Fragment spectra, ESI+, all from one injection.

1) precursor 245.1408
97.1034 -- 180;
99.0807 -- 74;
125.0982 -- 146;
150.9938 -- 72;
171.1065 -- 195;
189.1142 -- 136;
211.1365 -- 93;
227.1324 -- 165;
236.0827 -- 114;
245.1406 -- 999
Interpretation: Tentative composition C12H21O5+. This scan alone may not settle the call. Eluted at 2.9 min.

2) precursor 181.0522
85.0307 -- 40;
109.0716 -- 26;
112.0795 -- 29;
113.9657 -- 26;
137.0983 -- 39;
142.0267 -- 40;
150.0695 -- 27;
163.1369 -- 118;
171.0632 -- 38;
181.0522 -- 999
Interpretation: Tentative composition C9H9O4+. This scan alone may not settle the call. Eluted at 2.8 min.

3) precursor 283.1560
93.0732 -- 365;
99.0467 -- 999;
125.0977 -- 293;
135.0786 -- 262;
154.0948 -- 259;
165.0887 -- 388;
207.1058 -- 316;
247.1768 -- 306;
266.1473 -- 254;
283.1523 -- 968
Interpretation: Formula: undetermined. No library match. Eluted at 3.0 min.

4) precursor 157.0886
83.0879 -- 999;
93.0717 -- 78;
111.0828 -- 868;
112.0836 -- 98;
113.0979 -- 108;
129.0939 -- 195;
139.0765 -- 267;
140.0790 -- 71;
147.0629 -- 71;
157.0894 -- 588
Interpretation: Mass differences fit CO to 129.0939, CO2 to 113.0979, CH2O2 to 111.0828, C2H2O3 to 83.0879. Formula candidates: C8H13O3+ (score 0.83, explains 51%). Assuming C8H13O3+: fragment formulas: 139.0765 C8H11O2+, 113.0979 C7H13O+, 111.0828 C7H11O+, 93.0717 C7H9+, 83.0879 C6H11+. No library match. Eluted at 2.6 min.

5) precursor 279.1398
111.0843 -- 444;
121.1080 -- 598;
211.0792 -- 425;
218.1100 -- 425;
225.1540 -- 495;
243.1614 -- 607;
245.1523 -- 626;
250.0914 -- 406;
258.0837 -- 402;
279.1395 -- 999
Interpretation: Tentative composition C19H19O2+. This scan alone may not settle the call. Much of the strong signal is not assigned to this ion. Eluted at 2.7 min.

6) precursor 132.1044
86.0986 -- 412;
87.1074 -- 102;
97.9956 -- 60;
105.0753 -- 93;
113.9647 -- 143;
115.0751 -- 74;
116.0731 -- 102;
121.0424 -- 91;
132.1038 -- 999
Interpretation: Mass differences fit CH2O2 to 86.0986. Low-mass fragments fit 116.0731 C5H10NO2+, 86.0986 C5H12N+. Commonly read as 86.0986 (leucine or isoleucine immonium), though other structures fit. Formula: undetermined. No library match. Eluted at 2.8 min.

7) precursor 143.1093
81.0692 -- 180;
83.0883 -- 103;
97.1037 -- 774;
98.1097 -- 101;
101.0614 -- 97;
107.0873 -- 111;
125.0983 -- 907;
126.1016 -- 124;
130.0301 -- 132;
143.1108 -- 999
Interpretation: Mass differences fit H2O to 125.0983, 2 H2O to 107.0873, CH2O2 to 97.1037, C2H4O2 to 83.0883. Low-mass fragments fit 97.1037 C7H13+. Formula: undetermined. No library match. Eluted at 2.7 min.

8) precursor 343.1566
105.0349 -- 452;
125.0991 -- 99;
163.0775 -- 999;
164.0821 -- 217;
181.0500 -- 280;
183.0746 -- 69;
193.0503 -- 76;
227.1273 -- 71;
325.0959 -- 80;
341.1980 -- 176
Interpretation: Tentatively Di(propylene glycol) dibenzoate, CC(COCC(C)OC(=O)c1ccccc1)OC(=O)c1ccccc1 (C20H22O5, [M+H]+). Class: Benzene and substituted derivatives. Confidence 0.52. Eluted at 2.5 min.
Assigned peaks: 105.0349: C7H5O+; 163.0775: C10H11O2+; 181.0500: C9H9O4+; 193.0503: C10H9O4+; 227.1273: C12H19O4+
Candidates for C20H22O5 [M+H]+, with the chance of each: Di(propylene glycol) dibenzoate, CC(COCC(C)OC(=O)c1ccccc1)OC(=O)c1ccccc1 (0.52); 3-(3-benzoyloxypropoxy)propyl benzoate, O=C(OCCCOCCCOC(=O)c1ccccc1)c1ccccc1 (0.07); 2-(2-benzoyloxypropoxy)propyl benzoate, CC(COC(=O)c1ccccc1)OCC(C)OC(=O)c1ccccc1 (0.07); 3-(2-benzoyloxypropoxy)propyl benzoate, CC(COCCCOC(=O)c1ccccc1)OC(=O)c1ccccc1 (0.03); not listed (0.31)

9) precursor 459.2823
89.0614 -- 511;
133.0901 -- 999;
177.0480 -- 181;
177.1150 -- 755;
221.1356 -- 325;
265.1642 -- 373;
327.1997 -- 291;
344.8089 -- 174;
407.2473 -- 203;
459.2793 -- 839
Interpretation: Ion formula C20H43O11+; adduct and structure open. Eluted at 2.7 min.

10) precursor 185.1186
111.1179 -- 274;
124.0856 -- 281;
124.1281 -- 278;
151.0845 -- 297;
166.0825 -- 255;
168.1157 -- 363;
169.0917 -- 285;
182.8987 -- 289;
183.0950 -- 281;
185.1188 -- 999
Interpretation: Tentative composition C10H17O3+. Much of the strong signal is not assigned to this ion. Eluted at 2.9 min.

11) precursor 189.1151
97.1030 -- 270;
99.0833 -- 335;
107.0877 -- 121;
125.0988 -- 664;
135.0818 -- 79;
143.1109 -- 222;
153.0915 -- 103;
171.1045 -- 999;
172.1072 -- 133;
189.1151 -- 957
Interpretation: Likely formula C9H16O4 ([M+H]+, ion C9H17O4+). This scan alone may not settle the call. Confidence 0.90. Eluted at 3.1 min.
Assigned peaks: 97.1030: C7H13+; 107.0877: C8H11+; 125.0988: C8H13O+; 135.0818: C9H11O+; 153.0915: C9H13O2+; 171.1045: C9H15O3+; 189.1151: precursor
Candidates for C9H16O4 [M+H]+, with the chance of each: Azelaic acid, O=C(O)CCCCCCCC(=O)O (0.36); not listed (0.64)

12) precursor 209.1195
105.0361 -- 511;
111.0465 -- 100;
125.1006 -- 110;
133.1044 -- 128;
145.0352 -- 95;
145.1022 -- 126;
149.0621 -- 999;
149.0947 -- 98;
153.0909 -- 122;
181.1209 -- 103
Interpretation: Tentative composition C12H17O3+. Confidence 0.63. Eluted at 3.2 min.
Assigned peaks: 105.0361: C7H5O+; 111.0465: C6H7O2+; 145.1022: C11H13+; 149.0621: C9H9O2+; 153.0909: C9H13O2+
Candidates for C12H16O3 [M+H]+, with the chance of each: 2-propan-2-yloxyethyl benzoate, CC(C)OCCOC(=O)c1ccccc1 (0.10); methyl 4-(3-hydroxybutyl)benzoate, COC(=O)c1ccc(CCC(C)O)cc1 (0.03); not listed (0.87)

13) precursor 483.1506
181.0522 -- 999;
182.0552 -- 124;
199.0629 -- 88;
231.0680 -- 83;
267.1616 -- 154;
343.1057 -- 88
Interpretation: Tentatively 4-Hydroxy-2-methoxyphenol 1-O-(6-O-syringoyl)glucoside, COc1cc(O)ccc1OC1OC(COC(=O)c2cc(OC)c(O)c(OC)c2)C(O)C(O)C1O or a related isomer (C22H26O12, [M+H]+). Class: Tannins. Confidence 0.51. Eluted at 2.9 min.
Assigned peaks: 181.0522: C9H9O4+; 199.0629: C9H11O5+; 231.0680: C13H11O4+; 267.1616: C15H23O4+; 343.1057: C15H19O9+
Candidates for C22H26O12 [M+H]+, with the chance of each: 4-Hydroxy-2-methoxyphenol 1-O-(6-O-syringoyl)glucoside, COc1cc(O)ccc1OC1OC(COC(=O)c2cc(OC)c(O)c(OC)c2)C(O)C(O)C1O (0.20); COc1cc(OC2OC(COC(=O)c3cc(OC)c(O)c(OC)c3)C(O)C(O)C2O)ccc1O (0.11); not listed (0.69)

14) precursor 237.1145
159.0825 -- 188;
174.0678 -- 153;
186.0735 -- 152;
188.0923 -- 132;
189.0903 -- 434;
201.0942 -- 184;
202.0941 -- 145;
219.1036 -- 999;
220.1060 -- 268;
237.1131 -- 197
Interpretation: Tentative composition C13H17O4+. Confidence 0.84. Eluted at 2.7 min.
Assigned peaks: 159.0825: C11H11O+; 201.0942: C13H13O2+; 219.1036: C13H15O3+; 237.1131: precursor

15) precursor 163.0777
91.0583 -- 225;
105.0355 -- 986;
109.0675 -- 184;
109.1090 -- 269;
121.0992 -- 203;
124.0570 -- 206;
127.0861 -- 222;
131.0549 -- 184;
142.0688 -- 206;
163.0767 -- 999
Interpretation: Tentative composition C10H11O2+. This scan alone may not settle the call. Eluted at 2.5 min.

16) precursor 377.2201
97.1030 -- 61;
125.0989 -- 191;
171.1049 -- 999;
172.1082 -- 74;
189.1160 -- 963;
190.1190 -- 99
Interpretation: Ion formula C18H33O8+; adduct and structure open. This scan alone may not settle the call. Much of the strong signal is not assigned to this ion. Eluted at 3.1 min.

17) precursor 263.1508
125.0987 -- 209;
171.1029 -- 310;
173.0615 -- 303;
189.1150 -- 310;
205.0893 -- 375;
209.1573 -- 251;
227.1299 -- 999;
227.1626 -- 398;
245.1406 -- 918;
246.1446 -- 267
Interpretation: Tentative composition C12H23O6+. Another ion of the same compound would help confirm this. Eluted at 3.0 min.

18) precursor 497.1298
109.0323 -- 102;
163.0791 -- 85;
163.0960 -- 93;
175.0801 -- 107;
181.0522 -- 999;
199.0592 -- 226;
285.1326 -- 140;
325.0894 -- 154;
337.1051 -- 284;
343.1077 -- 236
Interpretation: Tentatively COc1cc(C(=O)OCC2OC(Oc3cc(C(=O)O)ccc3O)C(O)C(O)C2O)cc(OC)c1O or a related isomer (C22H24O13, [M+H]+). Class: Tannins. This scan alone may not settle the call. Confidence 0.52. Eluted at 2.9 min.
Assigned peaks: 181.0522: C9H9O4+; 343.1077: C15H19O9+

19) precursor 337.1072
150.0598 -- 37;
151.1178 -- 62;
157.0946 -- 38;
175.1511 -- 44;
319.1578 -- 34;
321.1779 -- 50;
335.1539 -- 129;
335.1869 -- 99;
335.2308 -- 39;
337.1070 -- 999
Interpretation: Tentative composition C18H18NaO5+. This scan alone may not settle the call. Eluted at 3.1 min.

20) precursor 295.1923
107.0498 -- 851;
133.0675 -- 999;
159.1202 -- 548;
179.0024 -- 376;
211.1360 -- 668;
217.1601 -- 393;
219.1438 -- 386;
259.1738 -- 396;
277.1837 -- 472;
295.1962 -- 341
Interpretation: Ion formula C17H27O4+; adduct and structure open. Eluted at 3.2 min.

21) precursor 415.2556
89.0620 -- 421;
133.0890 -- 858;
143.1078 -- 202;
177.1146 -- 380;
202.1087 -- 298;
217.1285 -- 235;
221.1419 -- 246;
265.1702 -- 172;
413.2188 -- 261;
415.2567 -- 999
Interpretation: Tentative composition C18H39O10+. This scan alone may not settle the call. Much of the strong signal is not assigned to this ion. Eluted at 2.5 min.

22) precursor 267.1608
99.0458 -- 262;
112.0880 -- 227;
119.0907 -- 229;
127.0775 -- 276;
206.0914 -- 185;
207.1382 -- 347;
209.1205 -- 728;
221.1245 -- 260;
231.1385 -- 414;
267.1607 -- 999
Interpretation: Ion formula C15H23O4+; adduct and structure open. Eluted at 3.2 min.

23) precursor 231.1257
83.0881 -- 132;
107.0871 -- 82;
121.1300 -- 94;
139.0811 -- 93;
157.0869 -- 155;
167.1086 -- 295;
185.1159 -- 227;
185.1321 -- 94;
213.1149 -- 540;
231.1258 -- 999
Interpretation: Mass differences fit H2O to 213.1149, CH2O2 + H2O to 167.1086. Low-mass fragments fit 107.0871 C8H11+. Formula: undetermined. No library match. Eluted at 2.6 min.

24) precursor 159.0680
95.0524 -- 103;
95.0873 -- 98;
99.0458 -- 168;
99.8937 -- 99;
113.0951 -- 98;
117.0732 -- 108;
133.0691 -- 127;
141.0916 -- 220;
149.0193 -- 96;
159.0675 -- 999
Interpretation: Mass differences fit C2H4O2 to 99.0458, CH2O2 + H2O to 95.0524. Formula: undetermined. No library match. Eluted at 2.8 min.

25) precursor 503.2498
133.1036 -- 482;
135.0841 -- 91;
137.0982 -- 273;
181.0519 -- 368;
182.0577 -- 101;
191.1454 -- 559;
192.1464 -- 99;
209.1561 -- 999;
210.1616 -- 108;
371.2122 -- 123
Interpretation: Likely formula C24H38O11 ([M+H]+, ion C24H39O11+). Class: Fatty Acyls. Confidence 0.94. Eluted at 2.8 min.
Assigned peaks: 133.1036: C10H13+; 137.0982: C9H13O+; 181.0519: C9H9O4+; 191.1454: C13H19O+; 209.1561: C13H21O2+; 371.2122: C19H31O7+
Candidates for C24H38O11 [M+H]+, with the chance of each: CC1=C(C=CC(C)OC2OC(COC3OCC(O)C(O)C3O)C(O)C(O)C2O)C(C)(C)CC(=O)C1 (0.16); not listed (0.84)

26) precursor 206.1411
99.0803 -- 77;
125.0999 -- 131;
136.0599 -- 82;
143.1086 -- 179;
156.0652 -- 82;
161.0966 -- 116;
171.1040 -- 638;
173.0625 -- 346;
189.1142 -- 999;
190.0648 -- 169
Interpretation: Tentative composition C9H20NO4+. Confidence 0.84. Eluted at 3.1 min.
Assigned peaks: 99.0803: C6H11O+; 136.0599: C4H10NO4+; 143.1086: C8H15O2+; 171.1040: C9H15O3+; 189.1142: C9H17O4+

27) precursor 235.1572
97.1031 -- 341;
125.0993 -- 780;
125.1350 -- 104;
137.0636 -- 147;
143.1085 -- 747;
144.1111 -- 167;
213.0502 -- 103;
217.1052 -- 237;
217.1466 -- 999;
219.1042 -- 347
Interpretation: Tentative composition C11H23O5+. This scan alone may not settle the call. Confidence 0.73. Eluted at 2.6 min.
Assigned peaks: 97.1031: C7H13+; 125.1350: C9H17+; 143.1085: C8H15O2+; 217.1466: C11H21O4+

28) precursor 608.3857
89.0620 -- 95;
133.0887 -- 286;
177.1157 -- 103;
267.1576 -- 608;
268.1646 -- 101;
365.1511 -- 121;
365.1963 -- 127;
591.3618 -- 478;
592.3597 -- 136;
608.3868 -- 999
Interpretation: Tentative composition C26H58NO14+. This scan alone may not settle the call. Eluted at 2.9 min.

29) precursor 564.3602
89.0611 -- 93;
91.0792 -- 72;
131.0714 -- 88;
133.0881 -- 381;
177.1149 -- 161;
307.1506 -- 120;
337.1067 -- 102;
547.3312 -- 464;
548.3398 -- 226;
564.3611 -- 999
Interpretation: Likely dodecaethylene glycol, OCCOCCOCCOCCOCCOCCOCCOCCOCCOCCOCCOCCO (C24H50O13, [M+NH4]+). Confidence 0.83. Eluted at 2.8 min.
Assigned peaks: 89.0611: C4H9O2+ (*CCOCCO); 131.0714: C6H11O3+; 133.0881: C6H13O3+ (*CCOCCOCCO); 177.1149: C8H17O4+ (*CCOCCOCCOCCO); 547.3312: C24H51O13+; 564.3611: precursor
Candidates for C24H50O13 [M+NH4]+, with the chance of each: dodecaethylene glycol, OCCOCCOCCOCCOCCOCCOCCOCCOCCOCCOCCOCCO (0.83); not listed (0.17)

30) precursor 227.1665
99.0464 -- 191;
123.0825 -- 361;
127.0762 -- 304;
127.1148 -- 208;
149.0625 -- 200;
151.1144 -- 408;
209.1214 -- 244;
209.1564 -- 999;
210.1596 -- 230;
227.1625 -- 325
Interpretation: Ion formula C13H23O3+; adduct and structure open. Eluted at 2.7 min.

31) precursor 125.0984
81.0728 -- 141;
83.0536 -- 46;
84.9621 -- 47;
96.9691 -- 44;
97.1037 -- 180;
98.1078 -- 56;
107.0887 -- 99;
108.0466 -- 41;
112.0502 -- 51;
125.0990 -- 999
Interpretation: Mass differences fit H2O to 107.0887, CO to 97.1037. Low-mass fragments fit 97.1037 C7H13+. Formula: undetermined. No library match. Eluted at 2.6 min.

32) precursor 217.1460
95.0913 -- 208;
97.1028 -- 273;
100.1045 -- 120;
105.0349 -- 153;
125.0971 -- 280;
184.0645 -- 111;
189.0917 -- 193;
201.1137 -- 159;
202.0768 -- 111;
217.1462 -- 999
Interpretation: Tentative composition C11H21O4+. This scan alone may not settle the call. Eluted at 2.6 min.

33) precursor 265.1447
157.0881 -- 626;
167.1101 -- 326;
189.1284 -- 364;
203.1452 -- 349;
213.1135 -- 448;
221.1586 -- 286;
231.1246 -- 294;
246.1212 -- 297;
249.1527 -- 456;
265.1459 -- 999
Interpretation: Ion formula C15H21O4+; adduct and structure open. Much of the strong signal is not assigned to this ion. Eluted at 2.5 min.

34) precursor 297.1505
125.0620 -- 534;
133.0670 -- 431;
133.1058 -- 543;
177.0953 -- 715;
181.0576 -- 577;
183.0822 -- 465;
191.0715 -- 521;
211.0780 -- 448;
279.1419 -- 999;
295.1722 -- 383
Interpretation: Tentative composition C19H21O3+. Much of the strong signal is not assigned to this ion. Eluted at 2.8 min.

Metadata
Source: Homo sapiens
Mass spectrometer: maXis
Preparation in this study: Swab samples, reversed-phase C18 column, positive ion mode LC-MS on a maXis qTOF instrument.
Method: C18 column, positive mode, maXis
Material: swab, eye
Project: Surferbiome Morocco
Repository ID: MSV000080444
